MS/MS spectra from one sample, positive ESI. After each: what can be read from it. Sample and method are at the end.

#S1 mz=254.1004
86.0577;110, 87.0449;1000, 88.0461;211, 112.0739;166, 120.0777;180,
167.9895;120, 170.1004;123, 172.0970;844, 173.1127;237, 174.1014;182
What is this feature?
Best ion formula, uncertain: C10H17NNaO5+. Elutes at 522 s.
Structure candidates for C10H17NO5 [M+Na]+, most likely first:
- 2-[acetyl(2-acetyloxyethyl)amino]ethyl acetate, CC(=O)OCCN(CCOC(C)=O)C(C)=O, p=0.38
- something else, p=0.62
Fragment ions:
- m/z 172.0970 C8H14NO3+ loss of C2H3NaO2
- m/z 167.9895 C4H3NNaO5+ loss of C6H14
- m/z 120.0777 C6H11NNa+
- m/z 112.0739 C4H11NNaO+
- m/z 87.0449 C4H7O2+

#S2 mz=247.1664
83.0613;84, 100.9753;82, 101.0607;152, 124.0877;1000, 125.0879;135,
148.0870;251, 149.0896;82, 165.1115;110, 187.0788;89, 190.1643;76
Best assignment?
Best ion formula, uncertain: C12H19N6+. Elutes at 432 s.
Fragment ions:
- m/z 148.0870 C8H10N3+ loss of C4H9N3
- m/z 124.0877 C6H10N3+
- m/z 83.0613 C4H7N2+

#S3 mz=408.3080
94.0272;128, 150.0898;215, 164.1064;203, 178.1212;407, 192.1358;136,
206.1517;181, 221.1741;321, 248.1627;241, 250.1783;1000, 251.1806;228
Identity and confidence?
Candidate ion formulas, none certain: C24H42NO4+ (87% of fragment height). Elutes at 519 s.

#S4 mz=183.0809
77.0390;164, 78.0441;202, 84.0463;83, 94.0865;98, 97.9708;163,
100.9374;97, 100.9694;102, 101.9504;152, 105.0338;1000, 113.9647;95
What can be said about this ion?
Tentatively Benzophenone, O=C(c1ccccc1)c1ccccc1 (C13H10O, [M+H]+). Class: Benzene and substituted derivatives. Elutes at 342 s.
Structure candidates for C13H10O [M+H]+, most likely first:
- Benzophenone, O=C(c1ccccc1)c1ccccc1, p=0.58
- something else, p=0.42
Fragment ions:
- m/z 105.0338 C7H5O+ loss of C6H6
- m/z 77.0390 C6H5+

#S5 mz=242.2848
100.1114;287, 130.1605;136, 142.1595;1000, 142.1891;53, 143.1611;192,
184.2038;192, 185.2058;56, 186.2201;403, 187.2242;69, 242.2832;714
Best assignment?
Composition C16H36N+; not identified further. Class: Organonitrogen compounds. A better scan would help confirm this. Elutes at 288 s.
Fragment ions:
- m/z 242.2832 C16H36N+ precursor
- m/z 186.2201 C12H28N+ loss of C4H8
- m/z 142.1595 C9H20N+
- m/z 130.1605 C8H20N+
- m/z 100.1114 C6H14N+

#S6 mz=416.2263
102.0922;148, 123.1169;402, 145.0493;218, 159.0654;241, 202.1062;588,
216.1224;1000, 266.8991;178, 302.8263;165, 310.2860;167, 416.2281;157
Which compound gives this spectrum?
Ion C20H34NO8+, likely [M+H]+ of C20H33NO8; structure open. A better scan would help confirm this. Elutes at 176 s.
Structure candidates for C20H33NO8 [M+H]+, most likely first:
- COC(=O)CCC(=O)OCCN1C(C)(C)CC(OC(=O)CCC(=O)O)CC1(C)C (in silico), p=0.14
- something else, p=0.86
Fragment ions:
- m/z 416.2281 C20H34NO8+ precursor
- m/z 216.1224 C10H18NO4+
- m/z 202.1062 C9H16NO4+
- m/z 159.0654 C7H11O4+
- m/z 145.0493 C6H9O4+
- m/z 123.1169 C9H15+
- m/z 102.0922 C5H12NO+

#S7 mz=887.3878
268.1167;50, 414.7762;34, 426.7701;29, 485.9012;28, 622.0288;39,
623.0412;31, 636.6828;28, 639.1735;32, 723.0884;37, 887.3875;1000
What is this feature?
Best ion formula, uncertain: C40H64NaO20+. This ion alone may not settle the call. Elutes at 359 s.

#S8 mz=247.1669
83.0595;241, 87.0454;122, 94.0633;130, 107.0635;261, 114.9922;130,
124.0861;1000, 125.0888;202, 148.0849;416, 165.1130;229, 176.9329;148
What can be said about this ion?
Best ion formula, uncertain: C12H19N6+. A better scan would help confirm this. Elutes at 400 s.
Fragment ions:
- m/z 165.1130 C8H13N4+ loss of C4H6N2
- m/z 124.0861 C6H10N3+
- m/z 94.0633 C6H8N+
- m/z 83.0595 C4H7N2+

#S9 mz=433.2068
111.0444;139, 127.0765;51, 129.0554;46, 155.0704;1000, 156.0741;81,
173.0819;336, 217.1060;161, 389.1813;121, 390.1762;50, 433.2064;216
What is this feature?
Tentatively 1,4,7,14,17,20-hexaoxacyclohexacosane-8,13,21,26-tetrone, O=C1CCCCC(=O)OCCOCCOC(=O)CCCCC(=O)OCCOCCO1 or a related isomer (C20H32O10, [M+H]+). Class: Carboxylic acids and derivatives. Elutes at 280 s.
Structure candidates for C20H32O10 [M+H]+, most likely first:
- 1,4,7,14,17,20-hexaoxacyclohexacosane-8,13,21,26-tetrone, O=C1CCCCC(=O)OCCOCCOC(=O)CCCCC(=O)OCCOCCO1, p=0.38
- something else, p=0.62
Fragment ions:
- m/z 433.2064 C20H33O10+ precursor
- m/z 389.1813 C18H29O9+ loss of C2H4O
- m/z 217.1060 C10H17O5+
- m/z 173.0819 C8H13O4+
- m/z 155.0704 C8H11O3+
- m/z 129.0554 C6H9O3+
- m/z 127.0765 C7H11O2+
- m/z 111.0444 C6H7O2+

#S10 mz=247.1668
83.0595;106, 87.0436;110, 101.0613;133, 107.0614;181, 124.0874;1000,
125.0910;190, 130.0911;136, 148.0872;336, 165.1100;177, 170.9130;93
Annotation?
Best ion formula, uncertain: C16H23O2+. A better scan would help confirm this. Elutes at 466 s.
Fragment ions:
- m/z 101.0613 C5H9O2+
- m/z 87.0436 C4H7O2+

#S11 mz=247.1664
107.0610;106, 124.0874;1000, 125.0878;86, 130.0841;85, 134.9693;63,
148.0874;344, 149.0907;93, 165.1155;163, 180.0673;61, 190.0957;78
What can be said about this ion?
Best ion formula, uncertain: C16H23O2+. A better scan would help confirm this. Elutes at 498 s.

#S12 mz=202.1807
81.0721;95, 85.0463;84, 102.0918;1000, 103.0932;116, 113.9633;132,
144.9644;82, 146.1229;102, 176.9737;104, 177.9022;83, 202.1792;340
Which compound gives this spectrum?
Ion C11H24NO2+, likely [M+H]+ of C11H23NO2; structure open. Elutes at 17 s.
Structure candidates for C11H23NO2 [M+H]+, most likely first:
- 4-Hydroxy-1-(2-hydroxyethyl)-2,2,6,6-tetramethylpiperidine, CC1(C)CC(O)CC(C)(C)N1CCO, p=0.14
- something else, p=0.86
Fragment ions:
- m/z 202.1792 C11H24NO2+ precursor
- m/z 102.0918 C5H12NO+

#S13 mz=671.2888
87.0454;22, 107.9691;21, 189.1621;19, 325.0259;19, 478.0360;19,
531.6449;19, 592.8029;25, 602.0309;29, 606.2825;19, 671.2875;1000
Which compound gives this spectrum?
Composition C30H48NaO15+; not identified further. This ion alone may not settle the call. Elutes at 327 s.

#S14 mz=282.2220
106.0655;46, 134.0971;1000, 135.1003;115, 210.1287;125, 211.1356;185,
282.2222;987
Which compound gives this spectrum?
Tentatively N-phenyl-4-(2,4,4-trimethylpentan-2-yl)aniline, CC(C)(C)CC(C)(C)c1ccc(Nc2ccccc2)cc1 (C20H27N, [M+H]+). Class: Benzene and substituted derivatives. Elutes at 509 s.
Structure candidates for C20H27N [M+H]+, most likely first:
- N-phenyl-4-(2,4,4-trimethylpentan-2-yl)aniline, CC(C)(C)CC(C)(C)c1ccc(Nc2ccccc2)cc1, p=0.58
- DBDPA, CC(C)(C)c1ccc(Nc2ccc(C(C)(C)C)cc2)cc1, p=0.10
- 4-(2-methylheptan-2-yl)-N-phenylaniline, CCCCCC(C)(C)c1ccc(Nc2ccccc2)cc1, p=0.06
- something else, p=0.26
Fragment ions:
- m/z 282.2222 C20H28N+ precursor
- m/z 210.1287 C15H16N+ loss of C5H12
- m/z 134.0971 C9H12N+
- m/z 106.0655 C7H8N+

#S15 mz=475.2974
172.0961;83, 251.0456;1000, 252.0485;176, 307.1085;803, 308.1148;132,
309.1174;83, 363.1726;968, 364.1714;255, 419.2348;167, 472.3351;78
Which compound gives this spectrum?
Tentatively bis(2,4-ditert-butylphenyl) hydrogen phosphate, CC(C)(C)c1ccc(OP(=O)(O)Oc2ccc(C(C)(C)C)cc2C(C)(C)C)c(C(C)(C)C)c1 (C28H43O4P, [M+H]+). Class: Organic phosphoric acids and derivatives. Elutes at 493 s.
Structure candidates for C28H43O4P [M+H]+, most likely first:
- bis(2,4-ditert-butylphenyl) hydrogen phosphate, CC(C)(C)c1ccc(OP(=O)(O)Oc2ccc(C(C)(C)C)cc2C(C)(C)C)c(C(C)(C)C)c1, p=0.67
- something else, p=0.33
Fragment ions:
- m/z 419.2348 C24H36O4P+ loss of C4H8
- m/z 363.1726 C20H28O4P+
- m/z 307.1085 C16H20O4P+
- m/z 251.0456 C12H12O4P+

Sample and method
Instrument: maXis
Method: C18 reversed phase, positive mode, LC-MS/MS, maXis Impact
Run type: blank
Study: Swab background analysis of catchall buccal swabs
